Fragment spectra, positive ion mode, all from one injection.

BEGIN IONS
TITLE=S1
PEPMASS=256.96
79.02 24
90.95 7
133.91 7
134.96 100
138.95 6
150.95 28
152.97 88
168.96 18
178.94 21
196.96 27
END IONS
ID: Reads as inorganic or metal-containing ion. Confidence 0.80. Observed at 50 s.

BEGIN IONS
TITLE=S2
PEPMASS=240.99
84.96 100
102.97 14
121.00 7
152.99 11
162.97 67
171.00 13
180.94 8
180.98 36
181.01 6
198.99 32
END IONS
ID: Reads as inorganic or metal-containing ion. Confidence 0.80. Observed at 54 s.

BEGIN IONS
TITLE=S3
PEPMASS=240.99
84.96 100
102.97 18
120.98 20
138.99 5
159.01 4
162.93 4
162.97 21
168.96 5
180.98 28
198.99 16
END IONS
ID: Reads as inorganic or metal-containing ion. Confidence 0.80. Observed at 81 s.

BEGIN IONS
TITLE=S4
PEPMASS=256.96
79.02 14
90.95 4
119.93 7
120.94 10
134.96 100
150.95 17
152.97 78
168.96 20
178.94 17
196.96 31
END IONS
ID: Reads as inorganic or metal-containing ion. Confidence 0.80. Observed at 83 s.

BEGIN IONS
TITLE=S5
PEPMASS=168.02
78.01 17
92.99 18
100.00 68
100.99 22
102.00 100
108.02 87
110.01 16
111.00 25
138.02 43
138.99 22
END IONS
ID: Reads as magnesium adduct ion (MgC5H8N2OS+). Confidence 0.67. Observed at 85 s.

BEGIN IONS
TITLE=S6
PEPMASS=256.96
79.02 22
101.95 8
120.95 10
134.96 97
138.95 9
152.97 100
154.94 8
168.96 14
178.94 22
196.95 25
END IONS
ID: Reads as inorganic or metal-containing ion. Confidence 0.80. Observed at 114 s.

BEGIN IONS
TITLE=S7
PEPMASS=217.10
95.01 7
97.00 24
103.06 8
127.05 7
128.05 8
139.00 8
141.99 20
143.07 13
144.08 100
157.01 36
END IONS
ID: Tentative composition C12H13N2O2+. Confidence 0.86. Observed at 119 s.

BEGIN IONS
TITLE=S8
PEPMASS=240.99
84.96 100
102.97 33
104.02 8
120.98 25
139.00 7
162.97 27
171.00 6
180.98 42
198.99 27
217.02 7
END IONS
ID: Reads as inorganic or metal-containing ion. Confidence 0.80. Observed at 131 s.

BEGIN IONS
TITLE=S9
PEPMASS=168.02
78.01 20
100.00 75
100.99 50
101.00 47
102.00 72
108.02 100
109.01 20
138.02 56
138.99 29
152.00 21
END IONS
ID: Reads as magnesium adduct ion (MgC5H8N2OS+). Confidence 0.67. Observed at 137 s.

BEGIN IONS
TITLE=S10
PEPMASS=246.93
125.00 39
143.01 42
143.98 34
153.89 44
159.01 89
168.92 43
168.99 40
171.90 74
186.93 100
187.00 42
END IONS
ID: Reads as inorganic or metal-containing ion. A better scan would help confirm this. Confidence 0.67. Observed at 147 s.

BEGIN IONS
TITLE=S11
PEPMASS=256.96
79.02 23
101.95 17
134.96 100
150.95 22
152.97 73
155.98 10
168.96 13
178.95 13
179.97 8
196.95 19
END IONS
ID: Reads as inorganic or metal-containing ion. Confidence 0.80. Observed at 150 s.

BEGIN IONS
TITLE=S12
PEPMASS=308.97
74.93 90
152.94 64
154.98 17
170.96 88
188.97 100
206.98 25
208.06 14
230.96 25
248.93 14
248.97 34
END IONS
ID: Reads as inorganic or metal-containing ion. Confidence 0.80. Observed at 153 s.

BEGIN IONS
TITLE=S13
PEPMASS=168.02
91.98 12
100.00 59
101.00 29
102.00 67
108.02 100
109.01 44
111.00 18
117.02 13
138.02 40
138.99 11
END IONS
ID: Reads as magnesium adduct ion (MgC5H8N2OS+). Confidence 0.67. Observed at 168 s.

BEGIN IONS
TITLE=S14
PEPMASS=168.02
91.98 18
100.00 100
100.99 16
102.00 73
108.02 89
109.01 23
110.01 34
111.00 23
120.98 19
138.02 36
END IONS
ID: Reads as magnesium adduct ion (MgC5H8N2OS+). Confidence 0.67. Observed at 197 s.

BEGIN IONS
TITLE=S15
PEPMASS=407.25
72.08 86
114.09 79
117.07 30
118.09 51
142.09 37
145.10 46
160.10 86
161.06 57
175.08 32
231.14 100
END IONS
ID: [M+NH4]+ of C22H31NO5; best candidate, uncertain: Purpuride D, CC(=O)NC(C(=O)OC1CCC(C)(C)C2C=CC3=C(COC3=O)C12C)C(C)C. Confidence 0.51. Observed at 203 s.
Chance of each structure for C22H31NO5 [M+NH4]+: Purpuride D, CC(=O)NC(C(=O)OC1CCC(C)(C)C2C=CC3=C(COC3=O)C12C)C(C)C (0.51) | something else (0.49)

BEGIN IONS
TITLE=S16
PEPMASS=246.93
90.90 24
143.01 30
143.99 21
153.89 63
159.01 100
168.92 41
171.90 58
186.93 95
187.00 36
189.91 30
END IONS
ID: Reads as inorganic or metal-containing ion. A better scan would help confirm this. Confidence 0.66. Observed at 218 s.

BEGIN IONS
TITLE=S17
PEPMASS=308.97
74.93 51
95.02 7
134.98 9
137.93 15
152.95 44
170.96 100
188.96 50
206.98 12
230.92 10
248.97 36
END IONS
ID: Reads as inorganic or metal-containing ion. Confidence 0.80. Observed at 219 s.

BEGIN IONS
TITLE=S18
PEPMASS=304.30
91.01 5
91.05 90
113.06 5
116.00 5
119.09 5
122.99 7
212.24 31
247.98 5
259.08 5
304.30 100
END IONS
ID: Ion formula C21H38N+; adduct and structure open. A better scan would help confirm this. Confidence 0.92. Observed at 222 s.

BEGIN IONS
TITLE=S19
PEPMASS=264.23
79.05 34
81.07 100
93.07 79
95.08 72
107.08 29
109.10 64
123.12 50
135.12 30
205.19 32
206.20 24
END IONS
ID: Tentative composition C17H30NO+. Confidence 0.83. Observed at 241 s.

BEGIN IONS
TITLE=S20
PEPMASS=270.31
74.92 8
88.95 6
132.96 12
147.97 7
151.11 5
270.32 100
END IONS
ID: Tentative composition C18H40N+. A better scan would help confirm this. Observed at 247 s.

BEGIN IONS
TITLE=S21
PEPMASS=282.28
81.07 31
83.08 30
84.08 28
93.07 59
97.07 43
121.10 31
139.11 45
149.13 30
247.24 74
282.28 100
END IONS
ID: A weak lead: FA 18:1 amide, C18H35NO, [M+H]+. Confidence 0.62. Observed at 277 s.

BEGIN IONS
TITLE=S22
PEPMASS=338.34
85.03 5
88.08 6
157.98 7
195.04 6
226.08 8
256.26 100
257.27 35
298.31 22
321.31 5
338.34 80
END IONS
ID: Tentative composition C22H44NO+. Confidence 0.79. Observed at 312 s.

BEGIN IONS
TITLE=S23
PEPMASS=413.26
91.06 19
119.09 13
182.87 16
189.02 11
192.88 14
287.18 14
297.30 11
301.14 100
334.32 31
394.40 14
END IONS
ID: [M+Na]+ of C24H38O4; a weak lead is Dioctyl Phthalate, CCCCCCCCOC(=O)c1ccccc1C(=O)OCCCCCCCC or something close to it. Confidence 0.52. Observed at 314 s.
Chance of each structure for C24H38O4 [M+Na]+: Dioctyl Phthalate, CCCCCCCCOC(=O)c1ccccc1C(=O)OCCCCCCCC (0.52) | something else (0.48)

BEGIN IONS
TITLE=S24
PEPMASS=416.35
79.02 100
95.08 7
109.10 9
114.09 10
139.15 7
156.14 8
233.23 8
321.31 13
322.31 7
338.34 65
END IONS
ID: Tentative composition C27H46NO2+. A better scan would help confirm this. Observed at 318 s.

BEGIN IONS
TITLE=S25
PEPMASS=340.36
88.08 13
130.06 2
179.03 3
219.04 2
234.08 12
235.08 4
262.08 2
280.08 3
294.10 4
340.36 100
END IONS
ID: Tentative composition C22H46NO+. A better scan would help confirm this. Observed at 328 s.

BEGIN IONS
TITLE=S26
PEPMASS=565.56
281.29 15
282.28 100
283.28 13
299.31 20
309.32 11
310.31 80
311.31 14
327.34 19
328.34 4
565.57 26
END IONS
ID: [M+H]+ of C36H72N2O2; probably N-[2-(hexadecanoylamino)ethyl]octadecanamide, CCCCCCCCCCCCCCCCCC(=O)NCCNC(=O)CCCCCCCCCCCCCCC or a near isomer. Confidence 0.73. Observed at 336 s.
Chance of each structure for C36H72N2O2 [M+H]+: N-[2-(hexadecanoylamino)ethyl]octadecanamide, CCCCCCCCCCCCCCCCCC(=O)NCCNC(=O)CCCCCCCCCCCCCCC (0.73) | something else (0.27)

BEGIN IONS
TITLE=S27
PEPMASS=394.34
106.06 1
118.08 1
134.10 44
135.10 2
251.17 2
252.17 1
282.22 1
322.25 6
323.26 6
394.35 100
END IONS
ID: Likely DODPA, CC(C)(C)CC(C)(C)c1ccc(Nc2ccc(C(C)(C)CC(C)(C)C)cc2)cc1 (C28H43N, [M+H]+). Confidence 0.70. Observed at 340 s.
Chance of each structure for C28H43N [M+H]+: DODPA, CC(C)(C)CC(C)(C)c1ccc(Nc2ccc(C(C)(C)CC(C)(C)C)cc2)cc1 (0.70) | CCCCCC(C)(C)c1ccc(Nc2ccc(C(C)(C)CCCCC)cc2)cc1 (0.12) | CCC(C)(C)C(C)(C)c1ccc(Nc2ccc(C(C)(C)C(C)(C)CC)cc2)cc1 (0.04) | something else (0.14)

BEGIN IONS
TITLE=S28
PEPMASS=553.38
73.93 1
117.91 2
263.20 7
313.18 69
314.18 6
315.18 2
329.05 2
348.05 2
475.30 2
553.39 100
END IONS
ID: Tentative composition C30H58NaO5S+. Confidence 0.71. Observed at 350 s.
Chance of each structure for C30H58O5S [M+Na]+: Didodecyl 3,3'-sulphinylbispropionate, CCCCCCCCCCCCOC(=O)CC[S+]([O-])CCC(=O)OCCCCCCCCCCCC (0.37) | something else (0.63)

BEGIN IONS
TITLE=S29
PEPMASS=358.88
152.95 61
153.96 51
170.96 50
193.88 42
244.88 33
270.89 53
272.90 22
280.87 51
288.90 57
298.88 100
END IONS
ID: Reads as inorganic or metal-containing ion. A better scan would help confirm this. Confidence 0.72. Observed at 372 s.

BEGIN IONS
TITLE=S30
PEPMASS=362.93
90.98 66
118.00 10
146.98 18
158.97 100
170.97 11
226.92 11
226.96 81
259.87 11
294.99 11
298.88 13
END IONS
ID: Reads as inorganic or metal-containing ion. A better scan would help confirm this. Confidence 0.72. Observed at 438 s.

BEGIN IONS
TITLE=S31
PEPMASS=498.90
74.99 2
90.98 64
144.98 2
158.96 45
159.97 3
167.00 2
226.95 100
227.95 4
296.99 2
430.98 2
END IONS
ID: Reads as inorganic or metal-containing ion. Confidence 0.80. Observed at 463 s.

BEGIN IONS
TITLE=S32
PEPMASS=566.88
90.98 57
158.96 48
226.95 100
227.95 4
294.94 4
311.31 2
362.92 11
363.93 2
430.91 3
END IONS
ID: Reads as inorganic or metal-containing ion. Confidence 0.80. Observed at 466 s.

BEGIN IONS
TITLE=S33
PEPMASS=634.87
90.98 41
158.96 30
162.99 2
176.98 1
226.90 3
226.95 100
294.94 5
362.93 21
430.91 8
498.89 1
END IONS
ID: Reads as inorganic or metal-containing ion. Confidence 0.80. Observed at 466 s.

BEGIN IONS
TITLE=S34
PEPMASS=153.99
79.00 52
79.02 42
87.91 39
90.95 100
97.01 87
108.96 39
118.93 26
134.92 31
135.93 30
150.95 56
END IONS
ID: Reads as inorganic or metal-containing ion. A better scan would help confirm this. Confidence 0.72. Observed at 476 s.

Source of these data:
MS platform: Maxis II HD Bruker q-TOF
Run type: standard
Project: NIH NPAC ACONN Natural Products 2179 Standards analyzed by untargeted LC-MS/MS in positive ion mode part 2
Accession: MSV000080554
